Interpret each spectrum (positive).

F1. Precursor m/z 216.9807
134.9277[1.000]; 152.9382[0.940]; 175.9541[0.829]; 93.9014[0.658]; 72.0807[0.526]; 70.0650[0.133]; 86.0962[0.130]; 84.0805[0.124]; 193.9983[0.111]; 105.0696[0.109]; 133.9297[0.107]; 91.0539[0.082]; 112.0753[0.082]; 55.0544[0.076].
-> No confident match or formula. Retention 5.7 min.

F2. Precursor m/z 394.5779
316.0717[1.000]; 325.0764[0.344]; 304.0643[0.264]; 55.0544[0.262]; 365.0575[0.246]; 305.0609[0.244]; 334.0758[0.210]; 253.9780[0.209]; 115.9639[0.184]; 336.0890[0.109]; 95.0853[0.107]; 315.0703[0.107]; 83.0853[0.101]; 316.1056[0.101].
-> Low-mass fragments fit 95.0853 C7H11+, 83.0853 C6H11+, 55.0544 C4H7+. Retention 5.8 min.

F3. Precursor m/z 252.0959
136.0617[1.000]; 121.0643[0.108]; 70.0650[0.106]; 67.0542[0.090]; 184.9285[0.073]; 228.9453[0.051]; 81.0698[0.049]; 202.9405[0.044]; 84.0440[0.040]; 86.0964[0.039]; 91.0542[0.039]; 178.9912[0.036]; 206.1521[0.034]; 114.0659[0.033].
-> Low-mass fragments fit 136.0617 C5H6N5+, 121.0643 C8H9O+, 70.0650 C4H8N+, 67.0542 C5H7+. Retention 5.9 min.

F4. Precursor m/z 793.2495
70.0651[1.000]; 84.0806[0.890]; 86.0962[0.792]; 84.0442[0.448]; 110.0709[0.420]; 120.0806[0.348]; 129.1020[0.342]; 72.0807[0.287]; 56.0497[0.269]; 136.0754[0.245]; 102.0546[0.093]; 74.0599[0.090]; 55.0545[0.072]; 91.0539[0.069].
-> Low-mass fragments fit 136.0754 C8H10NO+, 129.1020 C6H13N2O+, 120.0806 C8H10N+, 110.0709 C5H8N3+, 102.0546 C4H8NO2+, 91.0539 C7H7+, 86.0962 C5H12N+, 84.0806 C5H10N+, 84.0442 C4H6NO+, 74.0599 C3H8NO+, 72.0807 C4H10N+, 70.0651 C4H8N+, 56.0497 C3H6N+, 55.0545 C4H7+. Retention 6.0 min.

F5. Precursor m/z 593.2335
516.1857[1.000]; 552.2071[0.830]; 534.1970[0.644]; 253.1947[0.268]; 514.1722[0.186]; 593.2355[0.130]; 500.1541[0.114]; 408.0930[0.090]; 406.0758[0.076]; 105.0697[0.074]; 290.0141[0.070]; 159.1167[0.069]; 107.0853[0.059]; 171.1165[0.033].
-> Low-mass fragments fit 159.1167 C12H15+, 107.0853 C8H11+, 105.0697 C8H9+. Tentative formulas, best first: C28H37N2O12+, score 0.26. Retention 6.0 min.

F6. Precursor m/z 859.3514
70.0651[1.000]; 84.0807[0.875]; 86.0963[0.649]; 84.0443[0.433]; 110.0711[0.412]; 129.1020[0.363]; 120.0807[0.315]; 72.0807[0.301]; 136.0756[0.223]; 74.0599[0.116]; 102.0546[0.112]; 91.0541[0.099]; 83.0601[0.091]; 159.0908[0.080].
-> Low-mass fragments fit 159.0908 C10H11N2+, 136.0756 C8H10NO+, 129.1020 C6H13N2O+, 120.0807 C8H10N+, 110.0711 C5H8N3+, 102.0546 C4H8NO2+, 91.0541 C7H7+, 86.0963 C5H12N+, 84.0807 C5H10N+, 84.0443 C4H6NO+, 83.0601 C4H7N2+, 74.0599 C3H8NO+, 72.0807 C4H10N+, 70.0651 C4H8N+. Retention 6.0 min.

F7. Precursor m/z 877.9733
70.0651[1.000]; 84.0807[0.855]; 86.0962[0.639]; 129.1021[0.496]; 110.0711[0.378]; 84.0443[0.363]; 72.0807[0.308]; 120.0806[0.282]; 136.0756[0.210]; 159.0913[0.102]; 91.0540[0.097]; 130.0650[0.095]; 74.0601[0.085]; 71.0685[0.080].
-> Low-mass fragments fit 159.0913 C10H11N2+, 136.0756 C8H10NO+, 130.0650 C9H8N+, 129.1021 C6H13N2O+, 120.0806 C8H10N+, 110.0711 C5H8N3+, 91.0540 C7H7+, 86.0962 C5H12N+, 84.0807 C5H10N+, 84.0443 C4H6NO+, 74.0601 C3H8NO+, 72.0807 C4H10N+, 70.0651 C4H8N+. Retention 6.1 min.

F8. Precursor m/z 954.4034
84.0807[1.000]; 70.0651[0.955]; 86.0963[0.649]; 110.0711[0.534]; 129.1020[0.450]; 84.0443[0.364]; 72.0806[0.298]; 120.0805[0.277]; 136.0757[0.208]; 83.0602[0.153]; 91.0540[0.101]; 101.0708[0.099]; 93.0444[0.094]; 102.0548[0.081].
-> Low-mass fragments fit 136.0757 C8H10NO+, 129.1020 C6H13N2O+, 120.0805 C8H10N+, 110.0711 C5H8N3+, 102.0548 C4H8NO2+, 101.0708 C4H9N2O+, 93.0444 C5H5N2+, 91.0540 C7H7+, 86.0963 C5H12N+, 84.0807 C5H10N+, 84.0443 C4H6NO+, 83.0602 C4H7N2+, 72.0806 C4H10N+, 70.0651 C4H8N+. Retention 6.2 min.

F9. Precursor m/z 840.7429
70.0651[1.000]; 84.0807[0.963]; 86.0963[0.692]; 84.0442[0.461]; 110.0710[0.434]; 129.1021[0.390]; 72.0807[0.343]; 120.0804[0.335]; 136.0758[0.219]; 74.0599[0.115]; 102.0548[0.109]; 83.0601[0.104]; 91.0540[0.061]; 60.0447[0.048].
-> Low-mass fragments fit 136.0758 C8H10NO+, 129.1021 C6H13N2O+, 120.0804 C8H10N+, 110.0710 C5H8N3+, 102.0548 C4H8NO2+, 91.0540 C7H7+, 86.0963 C5H12N+, 84.0807 C5H10N+, 84.0442 C4H6NO+, 83.0601 C4H7N2+, 74.0599 C3H8NO+, 72.0807 C4H10N+, 70.0651 C4H8N+. Retention 6.2 min.

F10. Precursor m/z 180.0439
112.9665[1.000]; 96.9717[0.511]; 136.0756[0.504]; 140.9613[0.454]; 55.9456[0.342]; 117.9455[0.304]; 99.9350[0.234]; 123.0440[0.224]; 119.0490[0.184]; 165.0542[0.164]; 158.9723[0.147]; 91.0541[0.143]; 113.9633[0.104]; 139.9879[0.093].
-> No confident match or formula. Retention 6.2 min.

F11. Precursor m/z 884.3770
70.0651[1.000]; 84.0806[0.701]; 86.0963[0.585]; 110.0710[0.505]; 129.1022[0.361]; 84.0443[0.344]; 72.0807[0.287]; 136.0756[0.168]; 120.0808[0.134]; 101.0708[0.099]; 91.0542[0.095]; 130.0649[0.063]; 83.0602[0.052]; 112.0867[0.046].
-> Low-mass fragments fit 136.0756 C8H10NO+, 130.0649 C9H8N+, 129.1022 C6H13N2O+, 120.0808 C8H10N+, 110.0710 C5H8N3+, 101.0708 C4H9N2O+, 91.0542 C7H7+, 86.0963 C5H12N+, 84.0806 C5H10N+, 84.0443 C4H6NO+, 83.0602 C4H7N2+, 72.0807 C4H10N+, 70.0651 C4H8N+. Retention 6.2 min.

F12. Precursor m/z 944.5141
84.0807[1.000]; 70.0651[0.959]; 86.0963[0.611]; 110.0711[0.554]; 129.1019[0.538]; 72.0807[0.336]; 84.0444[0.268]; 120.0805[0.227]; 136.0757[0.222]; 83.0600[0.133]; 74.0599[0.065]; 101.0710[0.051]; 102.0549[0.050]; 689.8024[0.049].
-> Low-mass fragments fit 136.0757 C8H10NO+, 129.1019 C6H13N2O+, 120.0805 C8H10N+, 110.0711 C5H8N3+, 101.0710 C4H9N2O+, 86.0963 C5H12N+, 84.0807 C5H10N+, 84.0444 C4H6NO+, 83.0600 C4H7N2+, 74.0599 C3H8NO+, 72.0807 C4H10N+, 70.0651 C4H8N+. Retention 6.2 min.

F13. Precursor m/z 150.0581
56.0497[1.000] <C3H6N+ (loss of C2H6O2S)>; 104.0527[0.699] <C4H10NS+ (loss of CH2O2)>; 61.0108[0.505] <C2H5S+ (loss of C3H7NO2)>; 133.0316[0.481] <C5H9O2S+ (loss of NH3)>; 105.0697[0.375]; 122.0190[0.337]; 90.9031[0.329]; 102.0548[0.233] <C4H8NO2+ (loss of CH4S)>; 131.9297[0.198]; 132.0035[0.155]; 150.0561[0.142]; 99.0032[0.129]; 87.0262[0.107] <C4H7S+ (loss of CH5NO2)>; 122.0598[0.069].
-> Likely Methionine, CSCCC(N)C(=O)O (C5H11NO2S, [M+H]+). Class: Carboxylic acids and derivatives. Retention 7.2 min.
Candidates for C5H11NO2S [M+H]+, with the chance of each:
Methionine, CSCCC(N)C(=O)O, p=89%
other, p=11%

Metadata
Species: Mus musculus
MS platform: Q Exactive
This injection: distance from anus: 10 cm; time: 89 days post infection; material: small intestine tissue; setting: ileum; method: C8 reverse phase, positive mode, Q Exactive ddMS2; treatment: uninfected control; health: healthy
Dataset: Mice GIMap Small-Intestine Positive
